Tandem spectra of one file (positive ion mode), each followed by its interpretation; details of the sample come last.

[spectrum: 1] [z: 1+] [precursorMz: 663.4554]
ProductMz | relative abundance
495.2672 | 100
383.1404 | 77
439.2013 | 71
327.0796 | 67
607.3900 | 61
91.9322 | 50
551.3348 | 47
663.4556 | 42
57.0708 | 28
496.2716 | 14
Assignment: [M+H]+ of C42H63O4P; probably Tris(2,4-di-tert-butylphenyl)phosphate, CC(C)(C)c1ccc(OP(=O)(Oc2ccc(C(C)(C)C)cc2C(C)(C)C)Oc2ccc(C(C)(C)C)cc2C(C)(C)C)c(C(C)(C)C)c1 or a near isomer. Likely class: Organic phosphoric acids and derivatives. Confidence 0.77. It comes off at 1050 s.
Possible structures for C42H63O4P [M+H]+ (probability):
Tris(2,4-di-tert-butylphenyl)phosphate, CC(C)(C)c1ccc(OP(=O)(Oc2ccc(C(C)(C)C)cc2C(C)(C)C)Oc2ccc(C(C)(C)C)cc2C(C)(C)C)c(C(C)(C)C)c1: 44%
something else: 56%
Assigned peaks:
57.0708 = C4H9+
383.1404 = C22H24O4P+
495.2672 = C30H40O4P+ (loss of C12H24)
551.3348 = C34H48O4P+ (loss of C8H16)
607.3900 = C38H56O4P+ (loss of C4H8)
663.4556 = C42H64O4P+ precursor

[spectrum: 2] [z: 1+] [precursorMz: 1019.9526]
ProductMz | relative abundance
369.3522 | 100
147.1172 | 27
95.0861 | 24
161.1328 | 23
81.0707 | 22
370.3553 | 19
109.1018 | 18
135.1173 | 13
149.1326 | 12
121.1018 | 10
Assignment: Tentatively CC(C)CCCC(C)C1CCC2C3CC=C4CC(CCCCCCCCC=CCCCCCCCC(=O)OC5CCC6(C)C(=CCC7C6CCC6(C)C(C(C)CCCC(C)C)CCC76)C5)CCC4(C)C3CCC12C or a related isomer (C72H122O2, [M+H]+). This scan alone may not settle the call. Confidence 0.60. It comes off at 1044 s.
Possible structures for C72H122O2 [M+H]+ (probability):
CC(C)CCCC(C)C1CCC2C3CC=C4CC(CCCCCCCCC=CCCCCCCCC(=O)OC5CCC6(C)C(=CCC7C6CCC6(C)C(C(C)CCCC(C)C)CCC76)C5)CCC4(C)C3CCC12C: 60%
something else: 40%
Assigned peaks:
81.0707 = C6H9+
95.0861 = C7H11+
109.1018 = C8H13+
121.1018 = C9H13+
135.1173 = C10H15+
147.1172 = C11H15+
149.1326 = C11H17+
161.1328 = C12H17+
369.3522 = C27H45+

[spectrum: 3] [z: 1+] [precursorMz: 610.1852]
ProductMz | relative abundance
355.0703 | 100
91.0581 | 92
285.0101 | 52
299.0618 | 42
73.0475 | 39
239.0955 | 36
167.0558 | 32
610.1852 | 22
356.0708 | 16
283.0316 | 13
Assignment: Reads as siloxane background ion. Confidence 0.95. It comes off at 1044 s.

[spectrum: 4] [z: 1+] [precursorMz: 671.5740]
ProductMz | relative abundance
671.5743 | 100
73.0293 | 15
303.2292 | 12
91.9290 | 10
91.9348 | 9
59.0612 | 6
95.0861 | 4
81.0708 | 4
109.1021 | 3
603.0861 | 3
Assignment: A weak lead: CE 18:2, C45H76O2, [M+Na]+. This scan alone may not settle the call. Confidence 0.58. It comes off at 1032 s.
Assigned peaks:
73.0293 = C3H5O2+
81.0708 = C6H9+
95.0861 = C7H11+
109.1021 = C8H13+
303.2292 = C18H32NaO2+
671.5743 = C45H76NaO2+ precursor

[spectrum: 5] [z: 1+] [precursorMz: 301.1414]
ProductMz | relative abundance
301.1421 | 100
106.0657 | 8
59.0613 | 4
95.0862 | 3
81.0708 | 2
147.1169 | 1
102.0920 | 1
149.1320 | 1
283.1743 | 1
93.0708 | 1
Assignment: Best ion formula, uncertain: C16H22NaO4+. It comes off at 1044 s.

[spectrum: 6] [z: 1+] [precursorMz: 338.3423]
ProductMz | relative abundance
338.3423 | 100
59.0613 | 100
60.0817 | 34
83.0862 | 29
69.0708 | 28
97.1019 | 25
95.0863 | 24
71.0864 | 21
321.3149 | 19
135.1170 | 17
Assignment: Likely formula C22H43NO ([M+H]+, ion C22H44NO+). Confidence 0.81. It comes off at 1045 s.
Assigned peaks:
60.0817 = C3H10N+
69.0708 = C5H9+
71.0864 = C5H11+
83.0862 = C6H11+
95.0863 = C7H11+
97.1019 = C7H13+
135.1170 = C10H15+
321.3149 = C22H41O+ (loss of NH3)
338.3423 = C22H44NO+ precursor

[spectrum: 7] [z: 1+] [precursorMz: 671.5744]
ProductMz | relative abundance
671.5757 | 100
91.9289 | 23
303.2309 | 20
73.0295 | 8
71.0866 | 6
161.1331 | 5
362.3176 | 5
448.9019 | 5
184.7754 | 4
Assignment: Ion formula C45H76NaO2+; adduct and structure open. Likely class: Steroids and steroid derivatives. Confidence 0.96. It comes off at 1047 s.
Assigned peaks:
71.0866 = C5H11+
73.0295 = C3H5O2+
161.1331 = C12H17+
303.2309 = C18H32NaO2+
671.5757 = C45H76NaO2+ precursor

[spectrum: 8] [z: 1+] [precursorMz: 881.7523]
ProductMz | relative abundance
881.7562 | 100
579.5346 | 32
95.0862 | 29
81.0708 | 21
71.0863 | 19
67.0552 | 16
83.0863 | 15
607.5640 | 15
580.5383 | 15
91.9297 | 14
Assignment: Best ion formula, uncertain: C55H102NaO6+. Confidence 0.72. It comes off at 1049 s.
Assigned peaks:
67.0552 = C5H7+
71.0863 = C5H11+
81.0708 = C6H9+
83.0863 = C6H11+
95.0862 = C7H11+
607.5640 = C37H76NaO4+
881.7562 = C55H102NaO6+ precursor

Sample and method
Organism: Homo sapiens
MS platform: Q-Exactive
Preparation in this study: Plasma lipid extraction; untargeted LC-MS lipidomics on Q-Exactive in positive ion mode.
Method: positive mode LC-MS, Q-Exactive
Clinical group: early-stage lung cancer
Material: plasma
Dataset: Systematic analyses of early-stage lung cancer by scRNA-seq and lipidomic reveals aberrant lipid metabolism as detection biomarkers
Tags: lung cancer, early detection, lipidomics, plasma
